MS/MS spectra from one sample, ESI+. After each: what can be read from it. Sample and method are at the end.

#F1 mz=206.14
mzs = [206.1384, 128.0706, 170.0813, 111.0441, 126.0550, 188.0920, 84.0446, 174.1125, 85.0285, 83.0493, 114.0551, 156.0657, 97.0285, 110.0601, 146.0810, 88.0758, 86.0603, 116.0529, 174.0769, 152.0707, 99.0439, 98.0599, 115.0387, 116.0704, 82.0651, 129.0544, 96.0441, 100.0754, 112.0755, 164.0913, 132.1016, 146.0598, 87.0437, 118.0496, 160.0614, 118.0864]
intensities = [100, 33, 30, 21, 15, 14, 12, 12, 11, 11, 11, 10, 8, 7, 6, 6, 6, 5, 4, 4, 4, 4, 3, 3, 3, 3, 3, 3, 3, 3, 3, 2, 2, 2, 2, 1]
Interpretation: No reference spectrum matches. Formula: undetermined. Low-mass fragments fit 174.1125 C8H16NO3+, 146.0810 C6H12NO3+, 116.0704 C5H10NO2+, 88.0758 C4H10NO+, 86.0603 C4H8NO+. Eluted at 0.8 min.

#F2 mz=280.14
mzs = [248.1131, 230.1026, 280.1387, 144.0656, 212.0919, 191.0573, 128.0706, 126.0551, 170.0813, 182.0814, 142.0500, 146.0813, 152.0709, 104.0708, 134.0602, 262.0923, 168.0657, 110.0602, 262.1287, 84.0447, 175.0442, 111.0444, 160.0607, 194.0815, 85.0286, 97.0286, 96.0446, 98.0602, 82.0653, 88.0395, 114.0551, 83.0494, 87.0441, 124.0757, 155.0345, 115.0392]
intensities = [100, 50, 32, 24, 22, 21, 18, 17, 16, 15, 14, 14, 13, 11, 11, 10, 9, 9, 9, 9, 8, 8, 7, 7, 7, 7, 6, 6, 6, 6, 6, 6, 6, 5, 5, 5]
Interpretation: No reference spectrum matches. Formula: undetermined. Low-mass fragments fit 146.0813 C6H12NO3+, 144.0656 C6H10NO3+, 128.0706 C6H10NO2+, 104.0708 C4H10NO2+, 84.0447 C4H6NO+. Eluted at 0.9 min.

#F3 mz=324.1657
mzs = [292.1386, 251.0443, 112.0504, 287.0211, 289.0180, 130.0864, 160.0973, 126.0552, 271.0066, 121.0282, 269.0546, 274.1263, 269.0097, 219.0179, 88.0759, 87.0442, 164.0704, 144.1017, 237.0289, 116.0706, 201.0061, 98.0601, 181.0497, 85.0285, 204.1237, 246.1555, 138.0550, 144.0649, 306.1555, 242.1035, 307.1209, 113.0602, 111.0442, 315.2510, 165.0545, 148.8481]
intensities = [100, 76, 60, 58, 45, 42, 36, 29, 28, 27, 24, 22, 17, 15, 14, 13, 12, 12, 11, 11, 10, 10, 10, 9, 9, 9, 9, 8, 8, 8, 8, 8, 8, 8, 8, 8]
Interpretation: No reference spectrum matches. Formula: undetermined. Low-mass fragments fit 160.0973 C7H14NO3+, 130.0864 C6H12NO2+, 112.0504 C4H6N3O+, 88.0759 C4H10NO+, 87.0442 C4H7O2+. Eluted at 0.8 min.

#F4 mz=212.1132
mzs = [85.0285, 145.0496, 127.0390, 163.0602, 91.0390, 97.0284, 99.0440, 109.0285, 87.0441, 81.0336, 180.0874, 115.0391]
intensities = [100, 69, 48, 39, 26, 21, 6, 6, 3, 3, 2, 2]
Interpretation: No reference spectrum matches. Formula: undetermined. Low-mass fragments fit 91.0390 C3H7O3+. Eluted at 0.8 min.

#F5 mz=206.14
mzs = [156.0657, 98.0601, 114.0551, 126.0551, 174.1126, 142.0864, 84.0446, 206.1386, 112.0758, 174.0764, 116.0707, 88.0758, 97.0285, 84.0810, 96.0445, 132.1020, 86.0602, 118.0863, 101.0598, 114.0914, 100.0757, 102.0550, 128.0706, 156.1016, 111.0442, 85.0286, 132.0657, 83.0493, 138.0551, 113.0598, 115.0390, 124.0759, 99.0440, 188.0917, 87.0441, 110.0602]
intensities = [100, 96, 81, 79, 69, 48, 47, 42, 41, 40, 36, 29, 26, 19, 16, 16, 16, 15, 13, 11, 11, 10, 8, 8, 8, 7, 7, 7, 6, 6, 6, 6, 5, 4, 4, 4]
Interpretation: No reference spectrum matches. Formula: undetermined. Low-mass fragments fit 174.1126 C8H16NO3+, 132.1020 C6H14NO2+, 116.0707 C5H10NO2+, 88.0758 C4H10NO+, 84.0810 C5H10N+. Possible markers: 84.0810 (lysine or pipecolate immonium). Eluted at 0.9 min.

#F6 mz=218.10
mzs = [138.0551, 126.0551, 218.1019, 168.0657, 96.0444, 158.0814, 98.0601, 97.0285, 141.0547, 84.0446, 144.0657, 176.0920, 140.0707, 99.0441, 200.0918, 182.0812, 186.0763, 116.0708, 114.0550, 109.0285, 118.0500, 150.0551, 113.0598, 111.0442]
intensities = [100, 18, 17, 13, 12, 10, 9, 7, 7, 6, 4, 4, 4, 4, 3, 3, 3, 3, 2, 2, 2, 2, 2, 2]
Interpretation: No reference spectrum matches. Formula: undetermined. Eluted at 0.9 min.

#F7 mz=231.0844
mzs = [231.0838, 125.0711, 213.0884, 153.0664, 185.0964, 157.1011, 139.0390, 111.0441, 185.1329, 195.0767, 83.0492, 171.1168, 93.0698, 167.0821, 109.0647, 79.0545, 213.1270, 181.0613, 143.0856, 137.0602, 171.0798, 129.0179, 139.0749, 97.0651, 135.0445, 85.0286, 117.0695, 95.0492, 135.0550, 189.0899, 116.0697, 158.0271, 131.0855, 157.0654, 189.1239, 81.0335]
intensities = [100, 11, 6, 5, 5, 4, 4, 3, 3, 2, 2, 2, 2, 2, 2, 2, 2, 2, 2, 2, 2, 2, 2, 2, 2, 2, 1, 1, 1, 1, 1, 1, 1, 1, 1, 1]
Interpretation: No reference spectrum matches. Formula: undetermined. Low-mass fragments fit 171.1168 C13H15+, 157.1011 C12H13+, 153.0664 C7H9N2O2+, 125.0711 C6H9N2O+, 83.0492 C5H7O+. Eluted at 0.8 min.

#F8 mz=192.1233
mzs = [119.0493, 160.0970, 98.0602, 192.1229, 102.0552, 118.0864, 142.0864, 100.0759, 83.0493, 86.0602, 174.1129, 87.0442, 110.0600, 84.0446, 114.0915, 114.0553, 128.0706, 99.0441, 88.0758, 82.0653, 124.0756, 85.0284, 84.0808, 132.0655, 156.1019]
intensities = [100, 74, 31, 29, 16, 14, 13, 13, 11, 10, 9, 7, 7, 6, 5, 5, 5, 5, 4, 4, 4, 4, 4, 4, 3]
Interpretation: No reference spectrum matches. Formula: undetermined. Low-mass fragments fit 160.0970 C7H14NO3+, 118.0864 C5H12NO2+, 102.0552 C4H8NO2+, 100.0759 C5H10NO+, 86.0602 C4H8NO+. Eluted at 0.8 min.

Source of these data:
Source given for the study: environmental samples
Mass spectrometer: Q Exactive
Extract: solid-phase extraction (PPL)
Setting: coral reef, Moorea
Material: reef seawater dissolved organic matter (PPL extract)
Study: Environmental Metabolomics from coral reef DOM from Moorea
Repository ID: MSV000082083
